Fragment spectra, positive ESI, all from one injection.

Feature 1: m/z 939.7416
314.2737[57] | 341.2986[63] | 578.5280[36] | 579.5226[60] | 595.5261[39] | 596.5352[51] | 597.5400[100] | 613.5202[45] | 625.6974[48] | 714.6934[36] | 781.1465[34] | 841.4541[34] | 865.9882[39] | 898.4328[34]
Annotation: Best ion formula, uncertain: C60H100NaO6+. This ion alone may not settle the call. Observed at 8.1 min.

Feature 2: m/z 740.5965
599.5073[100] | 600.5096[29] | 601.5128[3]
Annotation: Best ion formula, uncertain: C43H83NO6P+. This ion alone may not settle the call. Observed at 8.3 min.

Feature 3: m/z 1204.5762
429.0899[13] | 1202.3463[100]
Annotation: Likely siloxane background ion. This scan alone may not settle the call. Observed at 9.2 min.

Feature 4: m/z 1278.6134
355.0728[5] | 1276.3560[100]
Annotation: Likely siloxane background ion. This scan alone may not settle the call. Observed at 9.3 min.

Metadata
Species: Dillenia philippinensis
MS platform: Xevo G2-S QTof
Preparation in this study: Fresh plant parts boiled in water (1:20 g/mL, 100 °C, 30 min), lyophilized, resuspended in 50:50 acetonitrile:water at 3 mg/mL; UPLC CSH Fluorophenyl column, positive ESI, Xevo G2-XS QTof, DDA.
Sample: latitude and longitude as deposited: 32.88 N, 117.23 W; extract: hot water (100 °C, 30 min); material: fruit peel water extract
Dataset: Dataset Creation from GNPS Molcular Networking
Tags: Natural Dyes, Colorants
Repository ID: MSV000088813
